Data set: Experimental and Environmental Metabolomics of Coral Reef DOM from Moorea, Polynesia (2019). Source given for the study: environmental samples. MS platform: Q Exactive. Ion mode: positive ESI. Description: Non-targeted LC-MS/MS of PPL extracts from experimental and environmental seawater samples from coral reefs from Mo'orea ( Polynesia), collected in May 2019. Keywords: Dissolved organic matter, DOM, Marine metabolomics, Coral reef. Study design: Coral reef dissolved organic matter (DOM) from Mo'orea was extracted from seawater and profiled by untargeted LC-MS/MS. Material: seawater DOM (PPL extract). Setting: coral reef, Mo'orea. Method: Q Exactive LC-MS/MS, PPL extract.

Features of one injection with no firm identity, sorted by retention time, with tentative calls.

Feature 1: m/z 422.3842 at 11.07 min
Dominant (> 20 %): [89.0599, 109.1012 [C8H13+], 127.1117 [C8H15O+], 149.0236, 195.1228 [C8H19O5+], 377.3264 [C21H45O5+ loss of C2H7N], 422.3828 [C23H52NO5+ precursor]]
Intermediate (5–20 %): [83.0858 [C6H11+], 87.0441 [C4H7O2+], 95.0856 [C7H11+], 99.0805 [C6H11O+], 102.1277, 121.1015 [C9H13+], 133.0862, 247.1474, 349.2560]
Minor (≤ 5 %): [81.0702 [C6H9+], 85.1016 [C6H13+], 93.0699, 97.1015, 105.0700, 113.0962 [C7H13O+], 119.0856, 177.1120, 226.8693, 298.9380, 354.7558, 406.3602]
Annotation: Ion formula probably C23H52NO5+.
Structure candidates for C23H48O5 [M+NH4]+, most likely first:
0.27 2-[2-[2-(2-pentadecoxyethoxy)ethoxy]ethoxy]ethanol, CCCCCCCCCCCCCCCOCCOCCOCCOCCO
0.73 something else

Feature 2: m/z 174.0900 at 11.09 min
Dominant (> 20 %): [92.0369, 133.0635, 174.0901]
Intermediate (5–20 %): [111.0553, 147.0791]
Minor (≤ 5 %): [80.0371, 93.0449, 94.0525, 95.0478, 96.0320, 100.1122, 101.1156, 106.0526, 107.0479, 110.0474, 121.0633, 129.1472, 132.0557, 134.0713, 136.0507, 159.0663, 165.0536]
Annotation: Mass differences fit HCN to 147.0791. By mass alone: 134.0713 C7H8N3+, 132.0557 C7H6N3+. No formula scored well. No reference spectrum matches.

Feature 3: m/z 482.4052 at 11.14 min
Dominant (> 20 %): [89.0598, 133.0860, 283.1752 [C12H27O7+]]
Intermediate (5–20 %): [177.1122]
Minor (≤ 5 %): [85.1013, 87.0442, 107.0704, 151.0966, 195.1228 [C8H19O5+], 239.1489 [C10H23O6+], 465.3795]
Annotation: Ion C25H56NO7+, likely [M+NH4]+ of C25H52O7; structure open. Likely class: Organooxygen compounds.
Structure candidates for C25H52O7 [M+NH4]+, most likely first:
0.27 CCCCCCCCCCCCCOCCOCCOCCOCCOCCOCCO
0.08 CCCCCCCCCCCC(C)OCCOCCOCCOCCOCCOCCO (in silico)
0.65 something else

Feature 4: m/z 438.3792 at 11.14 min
Dominant (> 20 %): [89.0598, 133.0860, 239.1490 [C10H23O6+]]
Intermediate (5–20 %): [85.1013 [C6H13+], 151.0966 [C6H15O4+], 177.1122, 195.1228 [C8H19O5+]]
Minor (≤ 5 %): [87.0441, 97.1012, 102.1278, 107.0702, 117.0911, 131.1066, 257.2477, 421.3530]
Annotation: Ion C23H52NO6+, likely [M+NH4]+ of C23H48O6; structure open. Likely class: Organooxygen compounds.
Structure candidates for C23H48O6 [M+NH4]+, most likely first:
0.20 2-[2-[2-[2-(2-tridecoxyethoxy)ethoxy]ethoxy]ethoxy]ethanol, CCCCCCCCCCCCCOCCOCCOCCOCCOCCO
0.11 CCCCCCCCCCCC(C)OCCOCCOCCOCCOCCO (in silico)
0.69 something else

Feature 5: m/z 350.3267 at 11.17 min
Dominant (> 20 %): [89.0598, 151.0966 [C6H15O4+]]
Intermediate (5–20 %): [85.1013 [C6H13+], 131.1067 [C7H15O2+], 133.0860, 333.3006 [C19H41O4+ loss of NH3]]
Minor (≤ 5 %): [83.0858, 87.0442, 97.1012, 103.0755, 107.0703 [C4H11O3+], 111.1168, 147.1016, 165.1116, 193.1009, 257.2476 [C16H33O2+ loss of C3H11NO2], 309.2261, 315.2905, 332.2380]
Annotation: [M+NH4]+ of C19H40O4; a weak lead is 2-[2-(2-tridecoxyethoxy)ethoxy]ethanol, CCCCCCCCCCCCCOCCOCCOCCO or something close to it. Likely class: Organooxygen compounds.
Structure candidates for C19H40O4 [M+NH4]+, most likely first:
0.54 2-[2-(2-tridecoxyethoxy)ethoxy]ethanol, CCCCCCCCCCCCCOCCOCCOCCO
0.07 2-[2-[2-(11-methyldodecoxy)ethoxy]ethoxy]ethanol, CC(C)CCCCCCCCCCOCCOCCOCCO
0.39 something else

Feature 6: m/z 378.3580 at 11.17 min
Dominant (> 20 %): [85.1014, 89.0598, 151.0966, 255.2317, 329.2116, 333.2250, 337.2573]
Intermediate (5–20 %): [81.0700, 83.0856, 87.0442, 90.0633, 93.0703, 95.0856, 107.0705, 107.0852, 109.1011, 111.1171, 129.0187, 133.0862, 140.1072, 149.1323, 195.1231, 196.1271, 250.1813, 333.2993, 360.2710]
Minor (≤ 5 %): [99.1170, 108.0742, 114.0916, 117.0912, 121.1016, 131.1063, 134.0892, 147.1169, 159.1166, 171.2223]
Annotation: [M+NH4]+ of C21H44O4; a weak lead is 2-[2-(2-pentadecoxyethoxy)ethoxy]ethanol, CCCCCCCCCCCCCCCOCCOCCOCCO or something close to it.

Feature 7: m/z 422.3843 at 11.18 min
Dominant (> 20 %): [85.1015 [C6H13+], 89.0599, 127.1118 [C8H15O+], 133.0861, 149.0236, 195.1229 [C8H19O5+], 255.2318, 349.2570, 377.3259 [C21H45O5+ loss of C2H7N], 422.3858 [C23H52NO5+ precursor]]
Intermediate (5–20 %): [81.0701 [C6H9+], 83.0857 [C6H11+], 85.0650 [C5H9O+], 87.0440 [C4H7O2+], 93.0700 [C7H9+], 95.0857 [C7H11+], 97.1013 [C7H13+], 102.1278, 103.0755 [C5H11O2+], 107.0856 [C8H11+], 109.1011 [C8H13+], 119.0859 [C9H11+], 121.1013 [C9H13+], 133.1018 [C10H13+], 140.1069, 158.1179 [C8H16NO2+], 177.1124, 247.1479, 257.2471, 345.2438, 404.2993]
Minor (≤ 5 %): [111.0806 [C7H11O+], 145.1010 [C11H13+], 149.0957 [C10H13O+], 159.1183, 171.1384 [C10H19O2+]]
Annotation: Ion C23H52NO5+, likely [M+NH4]+ of C23H48O5; structure open. This scan alone may not settle the call.
Structure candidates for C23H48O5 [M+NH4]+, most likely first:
0.39 2-[2-[2-(2-pentadecoxyethoxy)ethoxy]ethoxy]ethanol, CCCCCCCCCCCCCCCOCCOCCOCCOCCO
0.61 something else

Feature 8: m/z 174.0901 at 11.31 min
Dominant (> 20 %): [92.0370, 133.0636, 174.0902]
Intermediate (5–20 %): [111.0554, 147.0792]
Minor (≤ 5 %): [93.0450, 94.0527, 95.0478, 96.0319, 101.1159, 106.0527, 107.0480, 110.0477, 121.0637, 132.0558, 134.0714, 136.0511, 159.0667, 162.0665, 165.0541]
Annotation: Mass differences fit HCN to 147.0792. By mass alone: 134.0714 C7H8N3+, 132.0558 C7H6N3+. No formula scored well. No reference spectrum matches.
